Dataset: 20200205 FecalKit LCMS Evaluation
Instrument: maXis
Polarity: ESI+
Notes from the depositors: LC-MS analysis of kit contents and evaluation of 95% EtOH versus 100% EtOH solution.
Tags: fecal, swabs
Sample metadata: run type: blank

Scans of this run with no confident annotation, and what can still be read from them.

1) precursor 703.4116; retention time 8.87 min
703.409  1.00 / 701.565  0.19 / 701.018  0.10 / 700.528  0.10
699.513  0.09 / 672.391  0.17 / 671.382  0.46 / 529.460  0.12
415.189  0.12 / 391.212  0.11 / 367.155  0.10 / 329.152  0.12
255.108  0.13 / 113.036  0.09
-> Neutral losses: CH4O to 671.382.

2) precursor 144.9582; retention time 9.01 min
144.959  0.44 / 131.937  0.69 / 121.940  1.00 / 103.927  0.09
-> Reads as inorganic or metal-containing ion. Confidence 0.80.

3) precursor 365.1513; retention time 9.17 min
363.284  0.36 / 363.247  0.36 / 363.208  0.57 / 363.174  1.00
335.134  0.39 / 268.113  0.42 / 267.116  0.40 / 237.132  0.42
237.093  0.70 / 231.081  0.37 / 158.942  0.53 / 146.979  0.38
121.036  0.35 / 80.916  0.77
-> Best ion formula, uncertain: C21H21N2O4+.

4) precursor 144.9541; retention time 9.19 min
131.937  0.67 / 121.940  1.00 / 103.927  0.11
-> Reads as inorganic or metal-containing ion. Confidence 0.80.

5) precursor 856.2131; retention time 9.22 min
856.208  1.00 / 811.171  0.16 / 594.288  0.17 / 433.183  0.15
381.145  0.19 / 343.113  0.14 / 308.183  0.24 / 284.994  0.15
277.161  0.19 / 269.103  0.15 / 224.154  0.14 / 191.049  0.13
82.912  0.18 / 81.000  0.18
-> Best ion formula, uncertain: C42H40NaO18+. What was isolated is the M+1 isotope of that ion.

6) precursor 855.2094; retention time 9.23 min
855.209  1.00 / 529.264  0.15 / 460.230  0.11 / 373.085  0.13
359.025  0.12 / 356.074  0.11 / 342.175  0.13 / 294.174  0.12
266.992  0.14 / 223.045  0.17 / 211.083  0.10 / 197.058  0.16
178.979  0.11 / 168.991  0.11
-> Best ion formula, uncertain: C42H40NaO18+. This scan alone may not settle the call.

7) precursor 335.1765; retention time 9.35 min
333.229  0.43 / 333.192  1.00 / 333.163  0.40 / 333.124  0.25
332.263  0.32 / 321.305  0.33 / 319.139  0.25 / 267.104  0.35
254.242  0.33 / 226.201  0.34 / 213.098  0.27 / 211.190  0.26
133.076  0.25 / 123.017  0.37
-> Unassigned.

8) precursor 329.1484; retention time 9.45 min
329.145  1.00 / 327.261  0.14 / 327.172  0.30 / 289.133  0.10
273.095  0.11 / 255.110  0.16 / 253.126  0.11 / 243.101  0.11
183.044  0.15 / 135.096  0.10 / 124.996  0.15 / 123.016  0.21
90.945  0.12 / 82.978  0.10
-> Unassigned.

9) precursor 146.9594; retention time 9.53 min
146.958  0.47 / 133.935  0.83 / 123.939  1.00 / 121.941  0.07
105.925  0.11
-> Reads as inorganic or metal-containing ion. Confidence 0.80.

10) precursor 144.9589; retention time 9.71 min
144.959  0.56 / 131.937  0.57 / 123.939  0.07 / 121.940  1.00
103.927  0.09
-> Reads as inorganic or metal-containing ion. Confidence 0.80.

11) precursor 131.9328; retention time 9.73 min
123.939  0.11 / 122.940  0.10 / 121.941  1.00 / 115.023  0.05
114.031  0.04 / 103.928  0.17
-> Reads as inorganic or metal-containing ion. Confidence 0.80.

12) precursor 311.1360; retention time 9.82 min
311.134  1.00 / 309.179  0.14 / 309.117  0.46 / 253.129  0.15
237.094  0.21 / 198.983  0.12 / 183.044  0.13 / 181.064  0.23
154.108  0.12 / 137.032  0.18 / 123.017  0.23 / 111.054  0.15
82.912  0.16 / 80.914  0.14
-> No annotation.

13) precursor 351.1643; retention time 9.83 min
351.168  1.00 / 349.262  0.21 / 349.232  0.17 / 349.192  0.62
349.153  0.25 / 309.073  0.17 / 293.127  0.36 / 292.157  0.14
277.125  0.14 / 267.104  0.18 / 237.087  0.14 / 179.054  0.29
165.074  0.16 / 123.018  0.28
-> Unknown.

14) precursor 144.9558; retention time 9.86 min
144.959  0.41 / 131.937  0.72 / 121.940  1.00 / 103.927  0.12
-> Reads as inorganic or metal-containing ion. Confidence 0.80.

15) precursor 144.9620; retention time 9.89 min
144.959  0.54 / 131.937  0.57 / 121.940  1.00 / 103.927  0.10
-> Reads as inorganic or metal-containing ion. Confidence 0.80.

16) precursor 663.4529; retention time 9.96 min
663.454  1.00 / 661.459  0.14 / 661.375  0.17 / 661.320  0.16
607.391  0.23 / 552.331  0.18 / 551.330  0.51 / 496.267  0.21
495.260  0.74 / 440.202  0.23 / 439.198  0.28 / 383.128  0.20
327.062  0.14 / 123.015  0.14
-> Ion formula C42H64O4P+; adduct and structure open. This scan alone may not settle the call. Much of the strong signal is not assigned to this ion.

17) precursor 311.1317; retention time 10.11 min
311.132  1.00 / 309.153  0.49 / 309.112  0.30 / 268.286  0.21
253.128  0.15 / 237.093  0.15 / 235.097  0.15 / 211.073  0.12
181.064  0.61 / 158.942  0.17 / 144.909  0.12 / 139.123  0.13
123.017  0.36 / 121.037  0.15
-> Unknown.

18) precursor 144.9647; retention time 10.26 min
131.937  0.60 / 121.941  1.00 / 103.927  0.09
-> Reads as inorganic or metal-containing ion. Confidence 0.80.

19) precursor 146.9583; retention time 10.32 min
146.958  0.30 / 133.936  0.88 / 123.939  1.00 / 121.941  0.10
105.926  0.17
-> Reads as inorganic or metal-containing ion. Confidence 0.80.

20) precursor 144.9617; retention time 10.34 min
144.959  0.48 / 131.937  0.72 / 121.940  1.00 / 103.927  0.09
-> Reads as inorganic or metal-containing ion. Confidence 0.80.

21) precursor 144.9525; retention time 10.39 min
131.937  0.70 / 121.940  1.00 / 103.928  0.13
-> Reads as inorganic or metal-containing ion. Confidence 0.80.
